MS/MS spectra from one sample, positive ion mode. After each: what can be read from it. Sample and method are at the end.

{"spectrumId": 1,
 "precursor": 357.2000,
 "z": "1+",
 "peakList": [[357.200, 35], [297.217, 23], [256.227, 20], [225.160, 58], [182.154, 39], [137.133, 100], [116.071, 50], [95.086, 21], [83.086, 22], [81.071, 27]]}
Small ions: 137.133 C10H17+, 116.071 C5H10NO2+, 95.086 C7H11+, 83.086 C6H11+, 81.071 C6H9+. Ranked ion formulas (unconfirmed): C17H29N2O6+ (91% of fragment height). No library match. Observed at 3.4 min.

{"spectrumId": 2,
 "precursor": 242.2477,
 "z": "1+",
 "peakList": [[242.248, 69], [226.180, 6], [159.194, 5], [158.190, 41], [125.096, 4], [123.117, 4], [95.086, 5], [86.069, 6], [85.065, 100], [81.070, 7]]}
Ion C15H32NO+, likely [M+H]+ of C15H31NO; structure open. Confidence 0.77. Observed at 3.5 min.
Assigned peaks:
- 242.248 = C15H32NO+ (precursor)
- 158.190 = C10H24N+
- 123.117 = C9H15+
- 95.086 = C7H11+
- 85.065 = C5H9O+
- 81.070 = C6H9+

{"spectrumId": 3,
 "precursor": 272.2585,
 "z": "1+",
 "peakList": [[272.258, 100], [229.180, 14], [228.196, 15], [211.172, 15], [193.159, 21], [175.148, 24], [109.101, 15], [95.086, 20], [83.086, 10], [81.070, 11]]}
Tentative composition C16H34NO2+. Confidence 0.60. Observed at 3.5 min.
Assigned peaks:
- 272.258 = C16H34NO2+ (precursor)
- 228.196 = C13H26NO2+
- 109.101 = C8H13+
- 95.086 = C7H11+
- 83.086 = C6H11+
- 81.070 = C6H9+

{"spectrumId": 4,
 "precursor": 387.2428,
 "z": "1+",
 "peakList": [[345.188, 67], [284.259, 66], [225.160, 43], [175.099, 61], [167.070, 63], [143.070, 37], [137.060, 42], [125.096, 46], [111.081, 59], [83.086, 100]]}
Small ions: 111.081 C7H11O+, 83.086 C6H11+. No confident formula. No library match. Observed at 3.5 min.

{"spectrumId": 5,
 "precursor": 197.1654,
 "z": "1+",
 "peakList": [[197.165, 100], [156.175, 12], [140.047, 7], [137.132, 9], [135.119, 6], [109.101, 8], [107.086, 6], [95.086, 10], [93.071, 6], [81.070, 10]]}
Ion C11H21N2O+, likely [M+H]+ of C11H20N2O; structure open. Confidence 0.74. Observed at 3.5 min.
Assigned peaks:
- 197.165 = C11H21N2O+ (precursor)
- 137.132 = C10H17+
- 109.101 = C8H13+
- 107.086 = C8H11+
- 95.086 = C7H11+
- 81.070 = C6H9+

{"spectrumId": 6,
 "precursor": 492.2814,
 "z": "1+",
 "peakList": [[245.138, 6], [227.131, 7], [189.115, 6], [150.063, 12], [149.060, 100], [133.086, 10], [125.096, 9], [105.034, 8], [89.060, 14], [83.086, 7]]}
Tentatively O=C(OCCOCCOCCOCCOCCOCCOCCOCCO)c1ccccc1 (C23H38O10, [M+NH4]+). Confidence 0.70. Observed at 3.5 min.
Chance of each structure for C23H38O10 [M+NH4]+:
- O=C(OCCOCCOCCOCCOCCOCCOCCOCCO)c1ccccc1: 70%
- none of these: 30%
Assigned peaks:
- 245.138 = C12H21O5+
- 149.060 = C9H9O2+
- 125.096 = C8H13O+
- 105.034 = C7H5O+
- 89.060 = C4H9O2+
- 83.086 = C6H11+

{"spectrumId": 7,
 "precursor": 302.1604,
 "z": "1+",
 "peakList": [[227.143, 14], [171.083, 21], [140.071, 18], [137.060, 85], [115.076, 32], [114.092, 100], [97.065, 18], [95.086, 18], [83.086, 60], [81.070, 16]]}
Tentative composition C14H24NO6+. This ion alone may not settle the call. Confidence 0.79. Observed at 3.6 min.
Assigned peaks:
- 140.071 = C7H10NO2+
- 137.060 = C8H9O2+
- 115.076 = C6H11O2+
- 114.092 = C6H12NO+
- 97.065 = C6H9O+
- 95.086 = C7H11+
- 83.086 = C6H11+
- 81.070 = C6H9+

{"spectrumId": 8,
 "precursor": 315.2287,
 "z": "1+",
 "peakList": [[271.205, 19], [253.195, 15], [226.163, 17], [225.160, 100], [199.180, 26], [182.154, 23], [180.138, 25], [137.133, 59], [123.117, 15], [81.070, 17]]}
Small ions: 137.133 C10H17+, 123.117 C9H15+, 81.070 C6H9+. No confident formula. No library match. Observed at 3.6 min.

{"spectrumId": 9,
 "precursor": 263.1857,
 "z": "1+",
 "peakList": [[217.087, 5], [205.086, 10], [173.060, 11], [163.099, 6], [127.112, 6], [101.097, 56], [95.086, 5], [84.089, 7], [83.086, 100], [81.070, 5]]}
Tentative composition C13H27O5+. Confidence 0.65. Observed at 3.6 min.
Assigned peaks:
- 127.112 = C8H15O+
- 101.097 = C6H13O+
- 95.086 = C7H11+
- 83.086 = C6H11+
- 81.070 = C6H9+

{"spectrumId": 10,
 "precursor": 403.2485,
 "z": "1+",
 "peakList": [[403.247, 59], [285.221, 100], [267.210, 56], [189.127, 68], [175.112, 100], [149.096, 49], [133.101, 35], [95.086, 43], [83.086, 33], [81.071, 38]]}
Ion C24H35O5+, likely [M+H]+ of C24H34O5; structure open. Confidence 0.82. Observed at 3.6 min.
Assigned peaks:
- 403.247 = C24H35O5+ (precursor)
- 285.221 = C20H29O+
- 267.210 = C20H27+
- 189.127 = C13H17O+
- 175.112 = C12H15O+
- 149.096 = C10H13O+
- 95.086 = C7H11+
- 83.086 = C6H11+

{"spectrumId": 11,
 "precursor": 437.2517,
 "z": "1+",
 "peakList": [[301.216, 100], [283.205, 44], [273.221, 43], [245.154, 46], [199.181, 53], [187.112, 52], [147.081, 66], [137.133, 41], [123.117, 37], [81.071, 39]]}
Small ions: 137.133 C10H17+, 123.117 C9H15+, 81.071 C6H9+. No confident formula. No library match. Observed at 3.7 min.

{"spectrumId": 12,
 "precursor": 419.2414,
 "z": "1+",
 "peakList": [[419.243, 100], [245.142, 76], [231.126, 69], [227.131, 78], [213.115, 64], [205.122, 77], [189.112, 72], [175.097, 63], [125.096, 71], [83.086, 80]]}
Tentative composition C24H35O6+. A better scan would help confirm this. Confidence 0.87. Observed at 3.7 min.
Assigned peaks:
- 419.243 = C24H35O6+ (precursor)
- 205.122 = C13H17O2+
- 189.112 = C9H17O4+
- 175.097 = C8H15O4+
- 125.096 = C8H13O+
- 83.086 = C6H11+

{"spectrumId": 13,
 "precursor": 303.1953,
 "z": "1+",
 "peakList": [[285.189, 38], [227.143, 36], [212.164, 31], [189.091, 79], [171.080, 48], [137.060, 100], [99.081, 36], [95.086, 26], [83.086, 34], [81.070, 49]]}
Ranked ion formulas (unconfirmed): C19H27O3+ (78% of fragment height). If C19H27O3+: fragments: 227.143 C16H19O+, 189.091 C12H13O2+, 171.080 C12H11O+, 137.060 C8H9O2+, 99.081 C6H11O+, 95.086 C7H11+, 83.086 C6H11+, 81.070 C6H9+. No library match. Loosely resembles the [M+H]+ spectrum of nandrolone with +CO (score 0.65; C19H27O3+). Observed at 3.9 min.

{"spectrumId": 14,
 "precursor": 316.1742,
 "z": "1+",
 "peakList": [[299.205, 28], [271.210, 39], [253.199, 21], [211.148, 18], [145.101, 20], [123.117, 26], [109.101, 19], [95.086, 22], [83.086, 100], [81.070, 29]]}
Tentative composition C15H26NO6+. This ion alone may not settle the call. Confidence 0.67. Observed at 3.9 min.
Assigned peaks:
- 145.101 = C11H13+
- 123.117 = C9H15+
- 109.101 = C8H13+
- 95.086 = C7H11+
- 83.086 = C6H11+
- 81.070 = C6H9+

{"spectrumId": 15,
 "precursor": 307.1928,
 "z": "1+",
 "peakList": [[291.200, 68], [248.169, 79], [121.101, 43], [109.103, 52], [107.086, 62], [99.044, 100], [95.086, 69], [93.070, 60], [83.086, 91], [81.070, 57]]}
Small ions: 121.101 C9H13+, 107.086 C8H11+, 99.044 C5H7O2+, 95.086 C7H11+, 93.070 C7H9+, 83.086 C6H11+, 81.070 C6H9+. No confident formula. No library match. Observed at 4.0 min.

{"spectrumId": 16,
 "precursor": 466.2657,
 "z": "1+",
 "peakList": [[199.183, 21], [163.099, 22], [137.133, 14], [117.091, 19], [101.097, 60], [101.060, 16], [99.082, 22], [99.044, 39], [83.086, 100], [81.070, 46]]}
Small ions: 137.133 C10H17+, 117.091 C6H13O2+, 101.097 C6H13O+, 101.060 C5H9O2+, 99.044 C5H7O2+, 83.086 C6H11+, 81.070 C6H9+. Ranked ion formulas (unconfirmed): C21H40NO10+ (75% of fragment height). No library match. Observed at 4.0 min.

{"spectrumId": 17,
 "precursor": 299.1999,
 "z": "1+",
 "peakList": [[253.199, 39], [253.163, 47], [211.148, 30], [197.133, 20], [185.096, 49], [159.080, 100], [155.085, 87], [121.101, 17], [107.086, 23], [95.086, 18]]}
Small ions: 155.085 C12H11+, 121.101 C9H13+, 107.086 C8H11+, 95.086 C7H11+. Ranked ion formulas (unconfirmed): C20H27O2+ (72% of fragment height). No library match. Observed at 4.1 min.

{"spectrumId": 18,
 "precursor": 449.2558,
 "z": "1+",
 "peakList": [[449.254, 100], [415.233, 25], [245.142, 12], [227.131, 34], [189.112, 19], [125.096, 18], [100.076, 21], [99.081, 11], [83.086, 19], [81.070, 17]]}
Small ions: 100.076 C5H10NO+, 99.081 C6H11O+, 83.086 C6H11+, 81.070 C6H9+. No confident formula. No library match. Observed at 4.1 min.

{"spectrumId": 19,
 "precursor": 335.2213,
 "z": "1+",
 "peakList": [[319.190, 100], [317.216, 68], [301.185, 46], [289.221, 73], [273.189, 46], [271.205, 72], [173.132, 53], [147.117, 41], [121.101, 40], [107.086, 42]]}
Neutral losses: CH2O2 + H2O to 271.205. Small ions: 173.132 C13H17+, 147.117 C11H15+, 121.101 C9H13+, 107.086 C8H11+. No confident formula. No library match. Observed at 4.2 min.

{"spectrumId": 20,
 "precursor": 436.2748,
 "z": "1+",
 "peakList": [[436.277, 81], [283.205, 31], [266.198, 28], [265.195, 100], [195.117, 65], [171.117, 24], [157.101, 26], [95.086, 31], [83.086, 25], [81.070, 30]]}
Small ions: 171.117 C13H15+, 157.101 C12H13+, 95.086 C7H11+, 83.086 C6H11+, 81.070 C6H9+. No confident formula. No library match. Observed at 4.2 min.

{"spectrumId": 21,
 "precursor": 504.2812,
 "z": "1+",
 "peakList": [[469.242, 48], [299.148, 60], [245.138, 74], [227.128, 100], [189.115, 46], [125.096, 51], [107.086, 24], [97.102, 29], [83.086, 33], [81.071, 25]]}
Ranked ion formulas (unconfirmed): C24H42NO10+ (93% of fragment height). If C24H42NO10+: peaks explained: 469.242 C24H37O9+, 299.148 C15H23O6+, 245.138 C12H21O5+, 227.128 C12H19O4+, 125.096 C8H13O+, 107.086 C8H11+, 97.102 C7H13+, 83.086 C6H11+, 81.071 C6H9+. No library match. Observed at 4.2 min.

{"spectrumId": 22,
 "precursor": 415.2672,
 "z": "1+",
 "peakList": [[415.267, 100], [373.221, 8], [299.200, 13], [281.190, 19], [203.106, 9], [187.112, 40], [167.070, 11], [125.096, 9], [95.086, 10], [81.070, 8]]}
Neutral losses: C3H6 to 373.221. Small ions: 95.086 C7H11+, 81.070 C6H9+. Ranked ion formulas (unconfirmed): C22H39O7+ (92% of fragment height). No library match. Observed at 4.2 min.

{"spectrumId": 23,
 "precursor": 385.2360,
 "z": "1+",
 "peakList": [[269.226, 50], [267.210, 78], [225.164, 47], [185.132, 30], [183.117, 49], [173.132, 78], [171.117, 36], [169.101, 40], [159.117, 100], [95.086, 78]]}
Tentatively Abiesadine f, CC(C)c1ccc2c(c1)C(O)CC1C(C)(COC(=O)CCC(=O)O)CCCC21C or a related isomer (C24H34O5, [M+H-H2O]+). Confidence 0.50. Observed at 4.3 min.
Chance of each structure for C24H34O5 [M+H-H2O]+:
- Abiesadine f, CC(C)c1ccc2c(c1)C(O)CC1C(C)(COC(=O)CCC(=O)O)CCCC21C: 14%
- none of these: 86%
Assigned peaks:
- 269.226 = C20H29+
- 267.210 = C20H27+
- 225.164 = C17H21+
- 185.132 = C14H17+
- 183.117 = C14H15+
- 173.132 = C13H17+
- 171.117 = C13H15+
- 169.101 = C13H13+
- 159.117 = C12H15+
- 95.086 = C7H11+

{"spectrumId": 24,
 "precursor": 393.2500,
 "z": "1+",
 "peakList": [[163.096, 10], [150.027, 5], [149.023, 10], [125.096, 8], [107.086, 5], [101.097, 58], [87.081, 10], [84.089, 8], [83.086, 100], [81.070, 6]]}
Small ions: 125.096 C8H13O+, 107.086 C8H11+, 101.097 C6H13O+, 87.081 C5H11O+, 83.086 C6H11+, 81.070 C6H9+. Ranked ion formulas (unconfirmed): C20H33N4O4+ (84% of fragment height); C19H37O8+ (84% of fragment height). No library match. Observed at 4.3 min.

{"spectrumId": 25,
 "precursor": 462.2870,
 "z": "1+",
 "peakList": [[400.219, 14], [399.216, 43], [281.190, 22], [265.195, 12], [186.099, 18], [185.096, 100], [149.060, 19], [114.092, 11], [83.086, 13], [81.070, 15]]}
Small ions: 114.092 C6H12NO+, 83.086 C6H11+, 81.070 C6H9+. Ranked ion formulas (unconfirmed): C26H40NO6+ (86% of fragment height). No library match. Observed at 4.3 min.

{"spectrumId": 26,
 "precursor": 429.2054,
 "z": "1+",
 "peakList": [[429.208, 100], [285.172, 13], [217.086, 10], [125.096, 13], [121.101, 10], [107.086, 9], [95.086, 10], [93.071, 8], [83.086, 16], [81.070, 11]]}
Small ions: 121.101 C9H13+, 107.086 C8H11+, 95.086 C7H11+, 83.086 C6H11+, 81.070 C6H9+. No confident formula. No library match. Observed at 4.3 min.

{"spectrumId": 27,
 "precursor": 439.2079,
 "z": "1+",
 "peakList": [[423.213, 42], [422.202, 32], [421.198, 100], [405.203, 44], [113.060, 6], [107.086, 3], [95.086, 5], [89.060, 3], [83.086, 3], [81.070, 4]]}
Ion C24H32NaO6+, likely [M+Na]+ of C24H32O6; structure open. Observed at 4.3 min.

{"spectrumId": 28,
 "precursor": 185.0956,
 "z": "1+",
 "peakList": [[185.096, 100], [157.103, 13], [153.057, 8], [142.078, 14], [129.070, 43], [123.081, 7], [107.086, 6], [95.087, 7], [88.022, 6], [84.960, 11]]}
Tentative composition C13H13O+. Possibly formed in the source. Observed at 4.3 min.

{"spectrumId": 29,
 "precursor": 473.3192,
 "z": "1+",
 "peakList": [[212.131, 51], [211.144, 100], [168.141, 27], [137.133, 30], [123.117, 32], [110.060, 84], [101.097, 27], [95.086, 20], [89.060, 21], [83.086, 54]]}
Small ions: 137.133 C10H17+, 123.117 C9H15+, 110.060 C6H8NO+, 101.097 C6H13O+, 95.086 C7H11+, 89.060 C4H9O2+, 83.086 C6H11+. No confident formula. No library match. Observed at 4.4 min.

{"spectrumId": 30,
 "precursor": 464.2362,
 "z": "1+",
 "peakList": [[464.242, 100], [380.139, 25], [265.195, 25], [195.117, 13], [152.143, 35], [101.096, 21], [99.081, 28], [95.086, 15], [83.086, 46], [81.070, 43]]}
Small ions: 152.143 C10H18N+, 101.096 C6H13O+, 99.081 C6H11O+, 95.086 C7H11+, 83.086 C6H11+, 81.070 C6H9+. No confident formula. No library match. Observed at 4.4 min.

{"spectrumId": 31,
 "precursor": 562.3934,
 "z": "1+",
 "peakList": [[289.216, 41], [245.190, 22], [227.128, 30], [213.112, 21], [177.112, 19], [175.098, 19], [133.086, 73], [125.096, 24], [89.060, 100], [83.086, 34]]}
Ranked ion formulas (unconfirmed): C29H56NO9+ (96% of fragment height). If C29H56NO9+: assigned ions: 289.216 C19H29O2+, 245.190 C17H25O+, 227.128 C12H19O4+, 213.112 C11H17O4+, 177.112 C8H17O4+, 175.098 C8H15O4+, 125.096 C8H13O+, 89.060 C4H9O2+, 83.086 C6H11+. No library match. Observed at 4.4 min.

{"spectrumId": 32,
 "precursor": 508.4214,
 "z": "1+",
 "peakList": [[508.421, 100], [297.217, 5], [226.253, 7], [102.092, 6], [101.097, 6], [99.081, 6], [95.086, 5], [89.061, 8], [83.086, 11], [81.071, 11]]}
Small ions: 102.092 C5H12NO+, 101.097 C6H13O+, 99.081 C6H11O+, 95.086 C7H11+, 83.086 C6H11+, 81.071 C6H9+. No confident formula. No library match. Observed at 4.5 min.

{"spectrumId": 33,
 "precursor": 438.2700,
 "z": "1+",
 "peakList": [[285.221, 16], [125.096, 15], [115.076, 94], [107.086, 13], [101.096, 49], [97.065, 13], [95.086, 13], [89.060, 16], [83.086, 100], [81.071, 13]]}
Ion C20H40NO9+, likely [M+NH4]+ of C20H36O9; structure open. Confidence 0.75. Observed at 4.5 min.
Assigned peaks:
- 125.096 = C8H13O+
- 115.076 = C6H11O2+
- 107.086 = C8H11+
- 101.096 = C6H13O+
- 97.065 = C6H9O+
- 95.086 = C7H11+
- 89.060 = C4H9O2+
- 83.086 = C6H11+
- 81.071 = C6H9+

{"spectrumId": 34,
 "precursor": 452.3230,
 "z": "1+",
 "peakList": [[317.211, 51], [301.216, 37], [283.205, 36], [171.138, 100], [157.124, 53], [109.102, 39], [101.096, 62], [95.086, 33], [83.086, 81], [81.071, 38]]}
Small ions: 109.102 C8H13+, 101.096 C6H13O+, 95.086 C7H11+, 83.086 C6H11+, 81.071 C6H9+. No confident formula. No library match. Observed at 4.6 min.

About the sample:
Source given for the study: environmental samples
MS platform: Q Exactive
Preparation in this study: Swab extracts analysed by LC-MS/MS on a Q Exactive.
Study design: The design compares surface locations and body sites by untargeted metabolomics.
Material: car surface swab
Area: back
Study: MS Human habitat Group 3
Keywords: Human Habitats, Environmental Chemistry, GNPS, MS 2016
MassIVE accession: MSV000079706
